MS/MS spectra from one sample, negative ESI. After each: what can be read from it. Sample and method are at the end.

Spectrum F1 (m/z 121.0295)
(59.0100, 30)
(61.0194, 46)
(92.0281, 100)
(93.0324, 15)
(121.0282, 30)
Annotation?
C7H5O2-; most likely C7H6O2 as [M-H]-. No structure assigned. A better scan would help confirm this. Retention time: 3.8 min.
Possible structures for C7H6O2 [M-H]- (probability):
- 4-hydroxybenzaldehyde, O=Cc1ccc(O)cc1, p=0.27
- not listed, p=0.73

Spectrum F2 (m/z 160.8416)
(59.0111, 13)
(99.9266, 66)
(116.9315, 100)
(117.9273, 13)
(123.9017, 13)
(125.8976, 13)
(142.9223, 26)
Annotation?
Likely inorganic or metal-containing ion. A better scan would help confirm this. Retention time: 3.8 min.

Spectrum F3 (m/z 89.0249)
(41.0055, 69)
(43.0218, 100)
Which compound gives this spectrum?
The ion is C3H5O3-. A better scan would help confirm this. Retention time: 3.8 min.

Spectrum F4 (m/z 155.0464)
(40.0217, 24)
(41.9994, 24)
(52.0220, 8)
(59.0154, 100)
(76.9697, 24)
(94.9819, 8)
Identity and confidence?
Tentative composition C6H7N2O3-. A better scan would help confirm this. Much of the strong signal is not assigned to this ion. Retention time: 3.8 min.

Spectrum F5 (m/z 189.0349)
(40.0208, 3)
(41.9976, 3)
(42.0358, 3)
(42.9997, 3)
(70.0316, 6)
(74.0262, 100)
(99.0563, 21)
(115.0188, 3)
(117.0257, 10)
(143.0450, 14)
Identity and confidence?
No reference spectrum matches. Tentative formulas, best first: C6H9N2O3S- (score 0.39, explains 66%). By mass alone: 99.0563 C4H7N2O-, 74.0262 C2H4NO2-. Often a marker: 74.0262 (glycinate); isomers are possible. Retention time: 3.8 min.

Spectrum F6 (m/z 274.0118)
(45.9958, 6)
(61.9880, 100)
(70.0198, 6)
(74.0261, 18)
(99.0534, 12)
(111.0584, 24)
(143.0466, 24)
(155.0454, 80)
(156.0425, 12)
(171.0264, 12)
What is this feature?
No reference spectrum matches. Formula: undetermined. By mass alone: 74.0261 C2H4NO2-. Often a marker: 74.0261 (glycinate); isomers are possible. Retention time: 3.8 min.

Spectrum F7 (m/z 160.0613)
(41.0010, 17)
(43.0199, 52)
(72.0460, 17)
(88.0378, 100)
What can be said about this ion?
The ion is C6H10NO4-. A better scan would help confirm this. Much of the strong signal is not assigned to this ion. Retention time: 3.9 min.

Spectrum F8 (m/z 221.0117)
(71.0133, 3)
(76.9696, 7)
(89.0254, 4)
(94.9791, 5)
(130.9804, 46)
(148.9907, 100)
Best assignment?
Likely metal adduct ion. Retention time: 3.9 min.

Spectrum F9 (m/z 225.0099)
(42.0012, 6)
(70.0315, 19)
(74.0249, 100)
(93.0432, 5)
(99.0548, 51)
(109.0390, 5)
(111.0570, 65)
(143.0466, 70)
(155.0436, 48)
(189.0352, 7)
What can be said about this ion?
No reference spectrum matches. Formula: undetermined. Retention time: 3.9 min.

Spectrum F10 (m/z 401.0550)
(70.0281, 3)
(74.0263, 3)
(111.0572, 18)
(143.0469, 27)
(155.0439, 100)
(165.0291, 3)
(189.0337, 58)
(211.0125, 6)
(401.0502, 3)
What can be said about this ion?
Tentative composition C23H14O5P-. May be an in-source fragment. Retention time: 3.9 min.

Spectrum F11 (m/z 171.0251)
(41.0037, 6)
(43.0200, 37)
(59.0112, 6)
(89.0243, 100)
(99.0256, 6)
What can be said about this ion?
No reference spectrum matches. Tentative formulas, best first: C4H12O3PS- (score 0.61, explains 80%). By mass alone: 43.0200 C2H3O-, 41.0037 C2HO-. Retention time: 3.9 min.

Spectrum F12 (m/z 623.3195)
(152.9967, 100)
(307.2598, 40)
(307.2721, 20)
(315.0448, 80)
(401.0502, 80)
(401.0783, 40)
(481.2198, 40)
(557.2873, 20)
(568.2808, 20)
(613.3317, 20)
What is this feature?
Probably LPI 20:2, C29H53O12P, as [M-H]-. Retention time: 3.9 min.

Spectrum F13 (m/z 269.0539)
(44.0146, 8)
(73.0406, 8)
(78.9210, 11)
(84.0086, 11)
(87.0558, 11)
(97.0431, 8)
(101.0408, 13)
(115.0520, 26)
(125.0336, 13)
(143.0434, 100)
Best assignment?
C8H14ClN2O6-; most likely C8H14N2O6 as [M+Cl]-. No structure assigned. Retention time: 3.9 min.

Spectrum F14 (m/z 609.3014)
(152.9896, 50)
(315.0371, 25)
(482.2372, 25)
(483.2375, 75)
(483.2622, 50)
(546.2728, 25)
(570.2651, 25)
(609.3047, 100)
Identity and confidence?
Tentatively the lipid LPI 19:2 (C28H51O12P, [M-H]-). A better scan would help confirm this. The spectrum may be mixed. Retention time: 3.9 min.
Peak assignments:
- m/z 483.2375 C21H40O10P-
- m/z 483.2622 C25H39O9-
- m/z 609.3047 C28H50O12P- precursor

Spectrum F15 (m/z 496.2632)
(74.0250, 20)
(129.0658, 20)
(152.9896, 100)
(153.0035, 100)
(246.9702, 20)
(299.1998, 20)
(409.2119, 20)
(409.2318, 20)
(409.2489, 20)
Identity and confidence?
Tentative composition C22H43NO9P-. A better scan would help confirm this. Retention time: 3.9 min.

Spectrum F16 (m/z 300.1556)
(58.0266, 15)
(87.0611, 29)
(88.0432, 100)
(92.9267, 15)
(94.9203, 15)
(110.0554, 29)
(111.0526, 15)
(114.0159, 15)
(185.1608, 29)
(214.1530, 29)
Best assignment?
Tentative composition C13H22N3O5-. A better scan would help confirm this. Much of the strong signal is not assigned to this ion. Retention time: 3.9 min.

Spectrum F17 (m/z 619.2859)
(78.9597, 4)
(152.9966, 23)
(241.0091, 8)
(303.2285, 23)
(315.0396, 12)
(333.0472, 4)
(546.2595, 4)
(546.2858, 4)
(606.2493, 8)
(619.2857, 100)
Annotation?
Tentatively the lipid LPI 20:4 (C29H49O12P, [M-H]-). Retention time: 3.9 min.

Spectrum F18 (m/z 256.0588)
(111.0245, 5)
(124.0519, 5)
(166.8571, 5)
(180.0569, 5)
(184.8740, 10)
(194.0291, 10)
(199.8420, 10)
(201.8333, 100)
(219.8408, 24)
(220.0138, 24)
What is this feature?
Tentative composition C8H15ClNO6-. A better scan would help confirm this. Much of the strong signal is not assigned to this ion. Retention time: 3.9 min.

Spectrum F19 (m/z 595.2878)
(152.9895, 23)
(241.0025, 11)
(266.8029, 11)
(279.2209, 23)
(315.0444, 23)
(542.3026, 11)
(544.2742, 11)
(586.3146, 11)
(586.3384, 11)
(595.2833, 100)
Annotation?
Tentatively the lipid LPI 18:2 (C27H49O12P, [M-H]-). Retention time: 3.9 min.

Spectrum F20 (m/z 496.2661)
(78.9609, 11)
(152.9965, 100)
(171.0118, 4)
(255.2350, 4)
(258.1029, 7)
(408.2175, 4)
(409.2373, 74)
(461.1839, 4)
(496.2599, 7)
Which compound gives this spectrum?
Probably LPS 16:0, C22H44NO9P, as [M-H]-. Retention time: 4.0 min.
Peak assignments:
- m/z 152.9965 C3H6O5P-
- m/z 409.2373 C19H38O7P- (loss of C3H5NO2)

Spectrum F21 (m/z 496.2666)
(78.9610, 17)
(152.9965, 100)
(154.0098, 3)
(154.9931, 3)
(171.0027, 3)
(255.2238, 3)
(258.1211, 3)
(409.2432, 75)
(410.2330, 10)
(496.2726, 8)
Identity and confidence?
Probably LPS 16:0, C22H44NO9P, as [M-H]-. Retention time: 4.0 min.
Peak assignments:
- m/z 152.9965 C3H6O5P-
- m/z 410.2330 C18H37NO7P- (loss of C4H6O2)
- m/z 496.2726 C22H43NO9P- precursor

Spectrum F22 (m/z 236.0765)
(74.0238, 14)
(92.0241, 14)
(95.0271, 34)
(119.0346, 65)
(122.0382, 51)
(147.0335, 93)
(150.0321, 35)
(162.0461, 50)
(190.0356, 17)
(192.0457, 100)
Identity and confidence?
The ion is C9H10N5O3-. Retention time: 4.0 min.
Peak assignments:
- m/z 74.0238 C2H4NO2-
- m/z 92.0241 C4H2N3-
- m/z 190.0356 C7H4N5O2- (loss of C2H6O)

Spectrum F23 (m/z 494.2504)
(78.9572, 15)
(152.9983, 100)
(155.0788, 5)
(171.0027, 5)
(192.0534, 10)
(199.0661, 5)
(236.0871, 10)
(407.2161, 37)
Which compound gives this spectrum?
Probably LPS 16:1, C22H42NO9P, as [M-H]-. Retention time: 4.0 min.

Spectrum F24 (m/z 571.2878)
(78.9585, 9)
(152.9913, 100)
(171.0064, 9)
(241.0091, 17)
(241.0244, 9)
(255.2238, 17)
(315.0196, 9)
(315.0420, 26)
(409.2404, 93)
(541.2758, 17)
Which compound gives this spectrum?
Probably LPI 16:0, C25H49O12P, as [M-H]-. Retention time: 4.0 min.
Peak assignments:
- m/z 78.9585 O3P-
- m/z 171.0064 C3H8O6P-
- m/z 409.2404 C19H37O9-
- m/z 541.2758 C24H46O11P- (loss of CH2O)

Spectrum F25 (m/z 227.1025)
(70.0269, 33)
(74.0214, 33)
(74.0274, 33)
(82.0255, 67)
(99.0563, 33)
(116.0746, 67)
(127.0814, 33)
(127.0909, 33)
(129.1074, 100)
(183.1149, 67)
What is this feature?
Tentative composition C10H15N2O4-. A better scan would help confirm this. Much of the strong signal is not assigned to this ion. The spectrum may be mixed. Retention time: 4.0 min.

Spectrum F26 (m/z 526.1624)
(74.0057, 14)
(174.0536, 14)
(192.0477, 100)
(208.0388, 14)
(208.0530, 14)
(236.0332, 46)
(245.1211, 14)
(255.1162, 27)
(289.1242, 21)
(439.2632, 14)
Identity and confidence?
The ion is C26H28N3O7S-. Class: Peptidomimetics. A better scan would help confirm this. Retention time: 4.0 min.
Peak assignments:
- m/z 74.0057 C2H4NS-
- m/z 192.0477 C10H10NOS-
- m/z 245.1211 C12H21O3S-

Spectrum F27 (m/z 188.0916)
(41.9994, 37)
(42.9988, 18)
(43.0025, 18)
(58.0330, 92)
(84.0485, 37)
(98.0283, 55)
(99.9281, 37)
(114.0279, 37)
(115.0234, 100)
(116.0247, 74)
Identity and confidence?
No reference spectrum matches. Formula: undetermined. The spectrum may be mixed. Retention time: 4.0 min.

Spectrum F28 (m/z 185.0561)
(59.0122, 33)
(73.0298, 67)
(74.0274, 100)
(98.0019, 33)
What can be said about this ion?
The ion is C7H9N2O4-. A better scan would help confirm this. Much of the strong signal is not assigned to this ion. Retention time: 4.0 min.

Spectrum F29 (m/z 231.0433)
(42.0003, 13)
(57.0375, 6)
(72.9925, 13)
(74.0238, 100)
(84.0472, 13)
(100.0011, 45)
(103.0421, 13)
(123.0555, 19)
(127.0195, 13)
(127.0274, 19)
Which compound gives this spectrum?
C8H11N2O4S-; most likely C8H12N2O4S as [M-H]-. No structure assigned. A better scan would help confirm this. Retention time: 4.0 min.
Peak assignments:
- m/z 72.9925 C2HO3-
- m/z 74.0238 C2H4NO2-
- m/z 123.0555 C6H7N2O-

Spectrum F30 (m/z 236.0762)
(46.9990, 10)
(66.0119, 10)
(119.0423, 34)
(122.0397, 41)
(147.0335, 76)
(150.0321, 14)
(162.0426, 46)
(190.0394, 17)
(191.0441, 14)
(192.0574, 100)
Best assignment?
The ion is C9H10N5O3-. A better scan would help confirm this. Retention time: 4.1 min.

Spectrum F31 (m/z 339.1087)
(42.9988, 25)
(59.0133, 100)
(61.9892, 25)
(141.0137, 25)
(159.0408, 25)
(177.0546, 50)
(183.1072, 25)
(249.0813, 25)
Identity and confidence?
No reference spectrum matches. Formula: undetermined. Losses from the precursor: C6H10O5 to 177.0546. By mass alone: 59.0133 C2H3O2-. Retention time: 4.1 min.

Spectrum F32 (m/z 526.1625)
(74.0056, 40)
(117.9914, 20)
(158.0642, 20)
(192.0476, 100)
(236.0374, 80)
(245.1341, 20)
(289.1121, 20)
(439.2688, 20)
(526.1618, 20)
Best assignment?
C26H28N3O7S-; most likely C26H29N3O7S as [M-H]-. No structure assigned. Retention time: 4.1 min.
Possible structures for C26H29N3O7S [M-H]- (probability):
- CC1(C)SC(C(NC(=O)Cc2ccccc2)C(=O)O)N(C(=O)CNC(=O)Cc2ccccc2)C1C(=O)O, p=0.25
- not listed, p=0.75
Peak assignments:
- m/z 74.0056 C2H4NS-
- m/z 158.0642 C7H12NOS-
- m/z 192.0476 C10H10NOS-
- m/z 236.0374 C11H10NO3S-
- m/z 289.1121 C13H21O5S-
- m/z 526.1618 C26H28N3O7S- precursor

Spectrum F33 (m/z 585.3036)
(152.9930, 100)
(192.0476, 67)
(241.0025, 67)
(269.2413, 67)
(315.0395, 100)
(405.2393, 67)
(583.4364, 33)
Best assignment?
The ion is C26H50O12P-. Retention time: 4.1 min.

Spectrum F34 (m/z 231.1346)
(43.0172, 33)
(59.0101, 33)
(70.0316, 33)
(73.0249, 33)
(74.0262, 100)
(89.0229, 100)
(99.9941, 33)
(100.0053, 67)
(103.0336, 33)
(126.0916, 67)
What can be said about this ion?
Tentative composition C10H19N2O4-. A better scan would help confirm this. Retention time: 4.1 min.

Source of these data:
Sample origin: Homo sapiens
Mass spectrometer: ABI Sciex 6600 TripleTOF
Material: Cultured cells
Strain: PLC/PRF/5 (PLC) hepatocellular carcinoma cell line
Genotype: wild type
Run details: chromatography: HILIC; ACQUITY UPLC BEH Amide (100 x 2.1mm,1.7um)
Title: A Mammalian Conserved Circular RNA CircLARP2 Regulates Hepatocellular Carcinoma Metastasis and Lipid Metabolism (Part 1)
